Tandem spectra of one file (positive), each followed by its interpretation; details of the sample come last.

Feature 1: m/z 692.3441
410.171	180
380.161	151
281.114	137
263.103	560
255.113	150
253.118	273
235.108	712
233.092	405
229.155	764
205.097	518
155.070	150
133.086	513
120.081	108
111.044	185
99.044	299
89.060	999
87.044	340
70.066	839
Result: Fragments with one fitting formula: 155.070 C8H11O3+, 133.086 C6H13O3+, 120.081 C8H10N+, 111.044 C6H7O2+, 99.044 C5H7O2+, 89.060 C4H9O2+, 87.044 C4H7O2+, 70.066 C4H8N+. Often a marker: 133.086 (polyethylene glycol unit), 89.060 (polyethylene glycol unit), 70.066 (proline immonium); isomers are possible. No confident formula. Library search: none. Eluted at 321 s.

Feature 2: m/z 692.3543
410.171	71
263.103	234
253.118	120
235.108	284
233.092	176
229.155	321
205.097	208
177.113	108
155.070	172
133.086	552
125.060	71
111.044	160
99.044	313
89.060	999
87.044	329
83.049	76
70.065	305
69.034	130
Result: Fragments with one fitting formula: 155.070 C8H11O3+, 133.086 C6H13O3+, 125.060 C7H9O2+, 111.044 C6H7O2+, 99.044 C5H7O2+, 89.060 C4H9O2+, 87.044 C4H7O2+, 83.049 C5H7O+, 70.065 C4H8N+, 69.034 C4H5O+. Often a marker: 133.086 (polyethylene glycol unit), 89.060 (polyethylene glycol unit), 70.065 (proline immonium); isomers are possible. Candidate ion formulas, none certain: C38H50N3O9+ (100% of fragment height). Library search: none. Eluted at 322 s.

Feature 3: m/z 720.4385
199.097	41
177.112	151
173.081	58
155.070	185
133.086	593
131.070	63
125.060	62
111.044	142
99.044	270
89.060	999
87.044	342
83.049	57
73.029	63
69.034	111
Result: Candidate ion formulas, none certain: C32H66NO16+ (100% of fragment height). If right, neutral C32H62O16, [M+NH4]+. Assuming C32H66NO16+: main product ions: 199.097 C10H15O4+, 177.112 C8H17O4+, 173.081 C8H13O4+, 155.070 C8H11O3+, 133.086 C6H13O3+, 131.070 C6H11O3+, 125.060 C7H9O2+, 111.044 C6H7O2+, 99.044 C5H7O2+, 89.060 C4H9O2+, 87.044 C4H7O2+, 83.049 C5H7O+, 73.029 C3H5O2+, 69.034 C4H5O+. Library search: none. Eluted at 324 s.

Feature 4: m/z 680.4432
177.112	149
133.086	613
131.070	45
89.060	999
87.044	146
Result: Likely formula C30H62O15 ([M+NH4]+, ion C30H66NO15+). Likely class: Organooxygen compounds. Confidence 0.87. Eluted at 325 s.
Fragment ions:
  177.112 C8H17O4+
  133.086 C6H13O3+
  131.070 C6H11O3+
  89.060 C4H9O2+
  87.044 C4H7O2+
Chance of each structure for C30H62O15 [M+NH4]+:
  CCOCCOCCOCCOCCOCCOCCOCCOCCOCCOCCOCCOCCOCCOCCO 0.43
  OCCOCCOCCOCCOCCOCCOCCCCOCCOCCOCCOCCOCCOCCOCCO 0.17
  not listed 0.40

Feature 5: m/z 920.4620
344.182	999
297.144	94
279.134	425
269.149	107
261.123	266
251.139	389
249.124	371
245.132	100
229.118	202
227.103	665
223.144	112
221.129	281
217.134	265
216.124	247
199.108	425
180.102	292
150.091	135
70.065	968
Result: Fragments with one fitting formula: 150.091 C9H12NO+, 70.065 C4H8N+. Often a marker: 70.065 (proline immonium); isomers are possible. No confident formula. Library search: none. Eluted at 320 s.

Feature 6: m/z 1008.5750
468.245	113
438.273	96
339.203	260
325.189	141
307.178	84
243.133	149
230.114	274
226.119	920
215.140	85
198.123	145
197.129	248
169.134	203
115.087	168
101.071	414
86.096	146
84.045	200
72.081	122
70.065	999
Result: Tentatively CCC(C)C(NC(=O)C(CCC(=O)O)NC(=O)C(CC(C)C)NC(=O)C(CCC(N)=O)NC(=O)C1CCCN1C(=O)C(N)C(C)C)C(=O)NC(C(=O)N1CCCC1C(=O)NC(CC(N)=O)C(=O)O)C(C)C or a related isomer (C46H77N11O14, [M+H]+). Confidence 0.51. Eluted at 322 s.
Fragment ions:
  325.189 C16H21N8+
  230.114 C9H16N3O4+
  226.119 C10H16N3O3+
  215.140 C10H19N2O3+
  198.123 C9H16N3O2+
  197.129 C10H17N2O2+
  169.134 C9H17N2O+
  115.087 C5H11N2O+
  101.071 C4H9N2O+
  86.096 C5H12N+
  84.045 C4H6NO+
  72.081 C4H10N+
  70.065 C4H8N+
Chance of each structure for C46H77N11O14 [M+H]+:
  CCC(C)C(NC(=O)C(CCC(=O)O)NC(=O)C(CC(C)C)NC(=O)C(CCC(N)=O)NC(=O)C1CCCN1C(=O)C(N)C(C)C)C(=O)NC(C(=O)N1CCCC1C(=O)NC(CC(N)=O)C(=O)O)C(C)C 0.24
  not listed 0.76

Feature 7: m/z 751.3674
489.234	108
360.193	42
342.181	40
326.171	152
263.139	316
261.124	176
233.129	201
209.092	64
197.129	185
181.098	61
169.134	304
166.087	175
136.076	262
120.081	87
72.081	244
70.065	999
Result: Tentatively CC(C)C(NC(=O)C1CCCN1C(=O)C(N)Cc1ccc(O)cc1)C(=O)NC(CCC(=O)O)C(=O)N1CCCC1C(=O)NC(Cc1ccccc1)C(=O)O or a related isomer (C38H50N6O10, [M+H]+). Likely class: Carboxylic acids and derivatives. Confidence 0.63. Eluted at 321 s.
Fragment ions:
  489.234 C24H33N4O7+
  360.193 C19H26N3O4+
  342.181 C19H24N3O3+
  326.171 C15H24N3O5+
  263.139 C14H19N2O3+
  261.124 C14H17N2O3+
  233.129 C13H17N2O2+
  209.092 C10H13N2O3+
  197.129 C10H17N2O2+
  181.098 C9H13N2O2+
  169.134 C9H17N2O+
  166.087 C9H12NO2+
  136.076 C8H10NO+
  120.081 C8H10N+
  72.081 C4H10N+
  70.065 C4H8N+
Chance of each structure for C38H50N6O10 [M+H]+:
  CC(C)C(NC(=O)C1CCCN1C(=O)C(N)Cc1ccc(O)cc1)C(=O)NC(CCC(=O)O)C(=O)N1CCCC1C(=O)NC(Cc1ccccc1)C(=O)O 0.63
  not listed 0.37

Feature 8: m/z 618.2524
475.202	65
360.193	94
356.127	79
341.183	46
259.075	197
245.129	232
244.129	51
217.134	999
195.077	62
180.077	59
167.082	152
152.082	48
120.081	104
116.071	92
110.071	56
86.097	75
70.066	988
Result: Fragments with one fitting formula: 167.082 C8H11N2O2+, 120.081 C8H10N+, 116.071 C5H10NO2+, 110.071 C5H8N3+, 86.097 C5H12N+, 70.066 C4H8N+. Often a marker: 70.066 (proline immonium); isomers are possible. No confident formula. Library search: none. Eluted at 324 s.

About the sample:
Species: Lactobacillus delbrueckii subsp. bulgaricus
Instrument: Q Exactive
Study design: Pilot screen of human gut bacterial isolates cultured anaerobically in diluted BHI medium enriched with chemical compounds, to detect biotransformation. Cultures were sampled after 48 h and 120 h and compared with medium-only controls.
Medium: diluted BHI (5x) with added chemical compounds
Setting: anaerobic culture
Method: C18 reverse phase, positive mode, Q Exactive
Time: 120 h
Extract: methanol-water (4:1)
Project: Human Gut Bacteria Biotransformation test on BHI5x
